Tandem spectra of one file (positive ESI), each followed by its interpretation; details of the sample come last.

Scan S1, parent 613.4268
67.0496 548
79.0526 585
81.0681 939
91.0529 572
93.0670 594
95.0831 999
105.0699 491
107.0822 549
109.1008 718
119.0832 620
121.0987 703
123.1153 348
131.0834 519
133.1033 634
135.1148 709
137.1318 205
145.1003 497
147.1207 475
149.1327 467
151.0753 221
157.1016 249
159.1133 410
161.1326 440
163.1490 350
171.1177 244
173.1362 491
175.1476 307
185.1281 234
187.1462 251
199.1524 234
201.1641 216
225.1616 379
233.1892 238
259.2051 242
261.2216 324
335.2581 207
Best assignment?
No formula scored well. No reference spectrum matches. Retention time: 382 s.

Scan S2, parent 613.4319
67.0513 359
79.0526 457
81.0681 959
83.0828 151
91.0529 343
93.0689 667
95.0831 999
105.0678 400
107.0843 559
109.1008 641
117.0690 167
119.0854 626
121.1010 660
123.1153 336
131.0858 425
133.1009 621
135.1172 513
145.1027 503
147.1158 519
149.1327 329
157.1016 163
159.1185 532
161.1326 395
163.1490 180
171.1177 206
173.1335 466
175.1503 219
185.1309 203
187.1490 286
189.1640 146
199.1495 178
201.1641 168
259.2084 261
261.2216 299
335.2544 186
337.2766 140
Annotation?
No formula scored well. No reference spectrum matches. Retention time: 374 s.

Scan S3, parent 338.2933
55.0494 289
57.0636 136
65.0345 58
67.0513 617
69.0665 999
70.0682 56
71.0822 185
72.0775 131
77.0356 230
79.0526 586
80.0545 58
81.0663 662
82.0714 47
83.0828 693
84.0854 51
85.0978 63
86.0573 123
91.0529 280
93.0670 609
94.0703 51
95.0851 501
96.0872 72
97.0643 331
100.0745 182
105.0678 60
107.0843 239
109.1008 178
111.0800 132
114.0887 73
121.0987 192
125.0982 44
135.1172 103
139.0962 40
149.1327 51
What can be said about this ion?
No formula scored well. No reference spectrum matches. Retention time: 387 s.

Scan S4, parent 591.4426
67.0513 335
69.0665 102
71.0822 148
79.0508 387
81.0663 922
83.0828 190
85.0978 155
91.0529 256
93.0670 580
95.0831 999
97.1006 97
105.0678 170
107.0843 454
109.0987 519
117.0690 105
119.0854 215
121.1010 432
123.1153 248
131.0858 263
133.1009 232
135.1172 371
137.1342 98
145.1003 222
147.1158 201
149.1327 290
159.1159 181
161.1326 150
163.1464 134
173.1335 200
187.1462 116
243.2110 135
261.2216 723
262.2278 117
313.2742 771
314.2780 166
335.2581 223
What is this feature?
No formula scored well. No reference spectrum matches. Retention time: 381 s.

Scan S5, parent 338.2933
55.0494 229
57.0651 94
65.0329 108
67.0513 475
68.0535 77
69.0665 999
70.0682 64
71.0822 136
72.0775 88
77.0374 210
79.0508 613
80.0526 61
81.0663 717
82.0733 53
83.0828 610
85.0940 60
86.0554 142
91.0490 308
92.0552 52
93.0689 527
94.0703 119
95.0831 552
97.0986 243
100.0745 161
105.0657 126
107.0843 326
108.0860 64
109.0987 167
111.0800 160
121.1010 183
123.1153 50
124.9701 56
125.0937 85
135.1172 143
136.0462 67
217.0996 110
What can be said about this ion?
No formula scored well. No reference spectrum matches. Retention time: 390 s.

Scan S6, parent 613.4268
67.0513 313
79.0526 412
81.0663 949
83.0828 177
91.0529 342 C7H7+
93.0670 615
95.0831 999
105.0678 415
107.0843 471 C8H11+
109.1008 624 C8H13+
117.0668 172
119.0854 498 C9H11+
121.1010 560 C9H13+
123.1153 325
131.0858 401 C10H11+
133.1009 570 C10H13+
135.1148 467
137.1342 130
145.1003 445 C11H13+
147.1182 452
149.1327 327 C11H17+
157.1016 131 C12H13+
159.1185 418
161.1326 431 C12H17+
163.1464 213
171.1151 173
173.1335 394 C13H17+
175.1476 264 C13H19+
185.1337 207 C14H17+
187.1490 212 C14H19+
199.1495 128 C15H19+
201.1641 158 C15H21+
259.2084 200
261.2216 292 C18H29O+
335.2581 198 C21H35O3+
337.2690 152
What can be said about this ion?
Tentative composition C41H57O4+. Retention time: 377 s.

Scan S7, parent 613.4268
67.0513 344
79.0526 406
81.0681 926
83.0828 136
91.0510 301
93.0670 591
95.0831 999
105.0678 369
107.0843 490 C8H11+
109.1008 584 C8H13+
117.0690 157 C9H9+
119.0854 517 C9H11+
121.1010 574 C9H13+
123.1153 281
131.0858 419 C10H11+
133.1009 558 C10H13+
135.1148 479
143.0840 125
145.1003 495 C11H13+
147.1158 530 C11H15+
149.1327 308 C11H17+
157.1016 145 C12H13+
159.1159 473 C12H15+
161.1326 381 C12H17+
163.1490 155 C12H19+
171.1151 184
173.1335 433 C13H17+
175.1476 210 C13H19+
185.1309 190 C14H17+
187.1490 263 C14H19+
199.1495 130 C15H19+
201.1641 147 C15H21+
259.2051 214 C18H27O+
261.2216 304 C18H29O+
335.2581 173 C21H35O3+
521.4332 118
Annotation?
Tentative composition C41H57O4+. Retention time: 389 s.

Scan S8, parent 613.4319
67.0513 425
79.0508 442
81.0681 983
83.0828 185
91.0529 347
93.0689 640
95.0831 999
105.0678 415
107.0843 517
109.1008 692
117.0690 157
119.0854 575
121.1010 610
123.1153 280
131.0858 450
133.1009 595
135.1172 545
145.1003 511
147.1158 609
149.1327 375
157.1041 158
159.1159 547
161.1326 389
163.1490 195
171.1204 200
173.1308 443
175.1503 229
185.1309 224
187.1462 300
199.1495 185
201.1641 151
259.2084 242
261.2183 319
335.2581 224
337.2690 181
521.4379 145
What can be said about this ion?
No formula scored well. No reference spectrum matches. Retention time: 376 s.

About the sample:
Species: Tasmannia piperita
MS platform: Xevo G2 XS Tof
Preparation in this study: Plant extract analysed by UPLC-QTOF (Xevo G2 XS) in data-dependent acquisition mode.
Material: plant extract
Data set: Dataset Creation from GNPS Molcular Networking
